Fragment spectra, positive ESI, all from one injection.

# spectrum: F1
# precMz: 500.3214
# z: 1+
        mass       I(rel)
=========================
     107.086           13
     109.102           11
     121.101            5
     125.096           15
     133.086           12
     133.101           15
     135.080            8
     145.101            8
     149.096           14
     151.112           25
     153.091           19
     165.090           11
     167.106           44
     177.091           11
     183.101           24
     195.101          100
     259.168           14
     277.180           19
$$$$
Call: Small ions: 151.112 C10H15O+, 149.096 C10H13O+, 145.101 C11H13+, 135.080 C9H11O+, 133.101 C10H13+, 133.086 C6H13O3+, 125.096 C8H13O+, 109.102 C8H13+, 107.086 C8H11+. Retention time: 4.7 min.

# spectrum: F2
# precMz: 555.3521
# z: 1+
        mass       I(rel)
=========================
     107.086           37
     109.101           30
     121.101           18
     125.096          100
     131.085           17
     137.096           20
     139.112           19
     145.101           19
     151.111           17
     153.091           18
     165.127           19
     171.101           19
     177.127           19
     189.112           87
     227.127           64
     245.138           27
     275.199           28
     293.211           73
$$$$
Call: Small ions: 171.101 C9H15O3+, 165.127 C11H17O+, 145.101 C11H13+, 139.112 C9H15O+, 131.085 C10H11+, 125.096 C8H13O+, 109.101 C8H13+, 107.086 C8H11+. Retention time: 4.7 min.

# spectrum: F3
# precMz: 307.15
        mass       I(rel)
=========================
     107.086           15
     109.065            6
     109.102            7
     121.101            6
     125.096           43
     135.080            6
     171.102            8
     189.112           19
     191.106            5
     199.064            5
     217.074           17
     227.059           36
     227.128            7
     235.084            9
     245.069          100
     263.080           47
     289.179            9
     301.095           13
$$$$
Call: Small ions: 171.102 C9H15O3+, 125.096 C8H13O+, 109.102 C8H13+, 109.065 C7H9O+, 107.086 C8H11+. Retention time: 4.7 min.

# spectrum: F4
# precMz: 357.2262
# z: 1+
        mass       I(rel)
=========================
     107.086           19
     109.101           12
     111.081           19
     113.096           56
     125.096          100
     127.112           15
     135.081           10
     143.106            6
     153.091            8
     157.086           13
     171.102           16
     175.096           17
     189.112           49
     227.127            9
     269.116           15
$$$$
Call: Small ions: 171.102 C9H15O3+, 157.086 C8H13O3+, 143.106 C8H15O2+, 135.081 C9H11O+, 127.112 C8H15O+, 125.096 C8H13O+, 113.096 C7H13O+, 111.081 C7H11O+, 109.101 C8H13+, 107.086 C8H11+. Retention time: 4.7 min.

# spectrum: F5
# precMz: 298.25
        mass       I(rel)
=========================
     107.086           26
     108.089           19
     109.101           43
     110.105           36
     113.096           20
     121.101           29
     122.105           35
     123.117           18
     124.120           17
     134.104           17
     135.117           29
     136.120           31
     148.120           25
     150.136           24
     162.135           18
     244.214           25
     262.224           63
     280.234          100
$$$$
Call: Small ions: 135.117 C10H15+, 123.117 C9H15+, 113.096 C7H13O+, 109.101 C8H13+, 107.086 C8H11+. Retention time: 4.7 min.

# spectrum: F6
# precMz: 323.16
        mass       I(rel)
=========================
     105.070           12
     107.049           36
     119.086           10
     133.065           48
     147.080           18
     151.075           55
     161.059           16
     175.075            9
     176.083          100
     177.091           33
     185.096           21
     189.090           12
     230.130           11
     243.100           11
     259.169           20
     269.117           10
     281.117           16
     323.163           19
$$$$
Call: Small ions: 119.086 C9H11+, 107.049 C7H7O+, 105.070 C8H9+. Retention time: 4.7 min.

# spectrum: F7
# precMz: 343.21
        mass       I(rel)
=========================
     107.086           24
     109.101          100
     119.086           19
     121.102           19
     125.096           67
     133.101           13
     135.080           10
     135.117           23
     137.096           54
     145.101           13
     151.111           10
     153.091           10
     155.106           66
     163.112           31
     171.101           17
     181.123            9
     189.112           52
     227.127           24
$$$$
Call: Small ions: 171.101 C9H15O3+, 163.112 C11H15O+, 155.106 C9H15O2+, 145.101 C11H13+, 137.096 C9H13O+, 135.117 C10H15+, 135.080 C9H11O+, 133.101 C10H13+, 125.096 C8H13O+, 119.086 C9H11+, 109.101 C8H13+, 107.086 C8H11+. Retention time: 4.7 min.

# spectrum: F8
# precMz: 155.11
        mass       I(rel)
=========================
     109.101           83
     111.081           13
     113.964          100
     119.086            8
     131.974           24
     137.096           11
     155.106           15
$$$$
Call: Unknown. Retention time: 4.7 min.

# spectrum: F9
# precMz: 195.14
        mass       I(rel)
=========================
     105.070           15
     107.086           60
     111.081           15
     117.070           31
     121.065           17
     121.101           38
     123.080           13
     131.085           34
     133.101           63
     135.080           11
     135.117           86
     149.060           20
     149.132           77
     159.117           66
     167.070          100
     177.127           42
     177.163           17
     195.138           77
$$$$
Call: Small ions: 121.065 C8H9O+, 111.081 C7H11O+, 107.086 C8H11+, 105.070 C8H9+. Retention time: 4.8 min.

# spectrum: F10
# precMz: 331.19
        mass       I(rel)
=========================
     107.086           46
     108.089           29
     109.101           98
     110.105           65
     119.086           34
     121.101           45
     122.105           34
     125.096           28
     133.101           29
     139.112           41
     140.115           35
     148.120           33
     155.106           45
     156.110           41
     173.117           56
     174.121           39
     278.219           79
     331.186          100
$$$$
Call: Small ions: 173.117 C9H17O3+, 155.106 C9H15O2+, 139.112 C9H15O+, 133.101 C10H13+, 125.096 C8H13O+, 119.086 C9H11+, 109.101 C8H13+, 107.086 C8H11+. Retention time: 4.8 min.

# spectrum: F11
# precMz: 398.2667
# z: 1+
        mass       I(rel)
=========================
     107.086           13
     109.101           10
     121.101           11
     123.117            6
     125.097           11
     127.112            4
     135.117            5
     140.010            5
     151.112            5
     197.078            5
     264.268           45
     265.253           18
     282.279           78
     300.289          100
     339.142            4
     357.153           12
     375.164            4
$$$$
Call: Small ions: 135.117 C10H15+, 125.097 C8H13O+, 123.117 C9H15+, 109.101 C8H13+, 107.086 C8H11+. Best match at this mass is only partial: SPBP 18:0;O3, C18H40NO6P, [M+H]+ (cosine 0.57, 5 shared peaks). Retention time: 4.8 min.

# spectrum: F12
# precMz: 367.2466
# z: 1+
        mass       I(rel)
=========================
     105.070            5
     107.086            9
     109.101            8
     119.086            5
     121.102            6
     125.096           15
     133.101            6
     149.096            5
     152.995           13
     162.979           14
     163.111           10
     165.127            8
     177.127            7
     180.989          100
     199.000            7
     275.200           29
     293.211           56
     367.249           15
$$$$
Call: Small ions: 165.127 C11H17O+, 149.096 C10H13O+, 133.101 C10H13+, 125.096 C8H13O+, 119.086 C9H11+, 109.101 C8H13+, 107.086 C8H11+, 105.070 C8H9+. Retention time: 4.8 min.

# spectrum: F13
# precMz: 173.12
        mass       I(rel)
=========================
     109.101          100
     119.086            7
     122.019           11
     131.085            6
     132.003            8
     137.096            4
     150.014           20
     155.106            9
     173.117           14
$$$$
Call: Small ions: 131.085 C10H11+, 119.086 C9H11+. Retention time: 4.8 min.

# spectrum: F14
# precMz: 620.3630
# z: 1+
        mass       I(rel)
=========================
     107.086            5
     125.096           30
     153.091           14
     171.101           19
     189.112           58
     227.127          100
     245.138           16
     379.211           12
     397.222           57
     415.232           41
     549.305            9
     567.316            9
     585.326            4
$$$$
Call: Small ions: 171.101 C9H15O3+, 125.096 C8H13O+. Retention time: 4.8 min.

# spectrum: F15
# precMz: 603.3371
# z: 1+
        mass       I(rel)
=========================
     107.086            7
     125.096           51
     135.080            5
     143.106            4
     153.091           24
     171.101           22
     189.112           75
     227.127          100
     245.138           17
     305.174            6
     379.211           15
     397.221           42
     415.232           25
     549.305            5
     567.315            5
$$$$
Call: Small ions: 135.080 C9H11O+, 125.096 C8H13O+, 107.086 C8H11+. Retention time: 4.8 min.

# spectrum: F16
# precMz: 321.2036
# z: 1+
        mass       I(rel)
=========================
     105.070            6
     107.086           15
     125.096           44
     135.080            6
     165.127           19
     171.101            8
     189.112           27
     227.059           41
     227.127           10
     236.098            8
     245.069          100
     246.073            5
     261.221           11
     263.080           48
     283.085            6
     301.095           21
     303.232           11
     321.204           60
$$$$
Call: Small ions: 165.127 C11H17O+, 125.096 C8H13O+, 107.086 C8H11+, 105.070 C8H9+. Retention time: 4.8 min.

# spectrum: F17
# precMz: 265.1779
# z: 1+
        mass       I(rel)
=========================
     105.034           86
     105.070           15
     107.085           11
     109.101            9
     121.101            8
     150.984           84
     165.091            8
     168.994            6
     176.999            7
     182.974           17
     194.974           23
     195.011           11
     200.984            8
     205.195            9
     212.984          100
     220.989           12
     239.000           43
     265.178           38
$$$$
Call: Small ions: 109.101 C8H13+, 107.085 C8H11+. Retention time: 4.8 min.

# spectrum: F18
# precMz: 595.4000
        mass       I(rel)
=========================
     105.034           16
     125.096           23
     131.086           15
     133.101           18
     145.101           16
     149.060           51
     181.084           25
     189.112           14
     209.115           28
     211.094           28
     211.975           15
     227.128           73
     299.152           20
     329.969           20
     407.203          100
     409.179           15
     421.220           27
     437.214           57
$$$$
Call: Small ions: 145.101 C11H13+, 133.101 C10H13+, 131.086 C10H11+, 125.096 C8H13O+. Retention time: 4.8 min.

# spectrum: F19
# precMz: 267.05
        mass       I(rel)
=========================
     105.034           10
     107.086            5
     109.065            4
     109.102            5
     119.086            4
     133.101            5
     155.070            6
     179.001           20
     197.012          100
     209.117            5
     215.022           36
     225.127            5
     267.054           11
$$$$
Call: No annotation. Retention time: 4.8 min.

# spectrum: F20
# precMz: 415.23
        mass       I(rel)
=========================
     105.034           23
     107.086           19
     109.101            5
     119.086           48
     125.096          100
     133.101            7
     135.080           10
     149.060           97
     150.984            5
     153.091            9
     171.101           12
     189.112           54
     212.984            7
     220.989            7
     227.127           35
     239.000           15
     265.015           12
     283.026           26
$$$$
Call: Small ions: 171.101 C9H15O3+, 135.080 C9H11O+, 133.101 C10H13+, 125.096 C8H13O+, 119.086 C9H11+, 109.101 C8H13+, 107.086 C8H11+. Retention time: 4.8 min.

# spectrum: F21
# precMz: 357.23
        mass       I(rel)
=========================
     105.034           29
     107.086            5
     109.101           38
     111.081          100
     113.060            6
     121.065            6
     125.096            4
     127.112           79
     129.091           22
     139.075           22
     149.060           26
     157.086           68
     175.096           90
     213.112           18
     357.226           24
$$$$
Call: Small ions: 157.086 C8H13O3+, 129.091 C7H13O2+, 127.112 C8H15O+, 121.065 C8H9O+, 113.060 C6H9O2+, 111.081 C7H11O+, 109.101 C8H13+, 107.086 C8H11+. Retention time: 4.8 min.

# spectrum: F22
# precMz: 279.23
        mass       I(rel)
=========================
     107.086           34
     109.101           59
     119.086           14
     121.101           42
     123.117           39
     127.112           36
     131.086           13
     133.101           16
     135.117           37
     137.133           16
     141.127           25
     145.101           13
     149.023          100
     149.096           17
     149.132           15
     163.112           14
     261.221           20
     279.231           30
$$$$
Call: Small ions: 163.112 C11H15O+, 149.132 C11H17+, 149.096 C10H13O+, 141.127 C9H17O+, 137.133 C10H17+, 135.117 C10H15+, 133.101 C10H13+, 127.112 C8H15O+, 123.117 C9H15+, 119.086 C9H11+. Retention time: 4.8 min.

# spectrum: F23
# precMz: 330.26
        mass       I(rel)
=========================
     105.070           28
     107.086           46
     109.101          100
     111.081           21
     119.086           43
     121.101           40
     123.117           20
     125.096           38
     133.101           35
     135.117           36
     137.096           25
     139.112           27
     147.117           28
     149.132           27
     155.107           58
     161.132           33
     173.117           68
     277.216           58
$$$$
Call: Small ions: 125.096 C8H13O+, 123.117 C9H15+, 119.086 C9H11+, 111.081 C7H11O+, 109.101 C8H13+, 107.086 C8H11+, 105.070 C8H9+. Retention time: 4.8 min.

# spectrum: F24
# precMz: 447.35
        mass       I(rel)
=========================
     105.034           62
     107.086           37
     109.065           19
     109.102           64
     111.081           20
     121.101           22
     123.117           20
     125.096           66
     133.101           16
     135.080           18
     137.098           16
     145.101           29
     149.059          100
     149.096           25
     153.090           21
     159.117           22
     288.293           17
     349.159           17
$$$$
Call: Small ions: 159.117 C12H15+, 149.096 C10H13O+, 145.101 C11H13+, 135.080 C9H11O+, 133.101 C10H13+, 125.096 C8H13O+, 123.117 C9H15+, 111.081 C7H11O+, 109.102 C8H13+, 109.065 C7H9O+, 107.086 C8H11+. Retention time: 4.8 min.

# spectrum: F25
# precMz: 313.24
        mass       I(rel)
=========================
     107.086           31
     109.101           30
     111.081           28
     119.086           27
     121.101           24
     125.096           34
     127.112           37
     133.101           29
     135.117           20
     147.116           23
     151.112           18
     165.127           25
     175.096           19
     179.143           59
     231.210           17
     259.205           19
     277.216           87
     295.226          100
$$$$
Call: Small ions: 135.117 C10H15+, 111.081 C7H11O+, 109.101 C8H13+, 107.086 C8H11+. Retention time: 4.8 min.

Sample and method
The study covers: Homo sapiens, Felis catus
MS platform: qExactive
Study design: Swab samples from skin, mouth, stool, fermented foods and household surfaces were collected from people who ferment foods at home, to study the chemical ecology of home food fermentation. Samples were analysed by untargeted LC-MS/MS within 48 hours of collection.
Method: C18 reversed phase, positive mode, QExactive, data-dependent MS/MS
Extract: 70% methanol swab extract
Data set: Fermentation Festival Samples GNPS
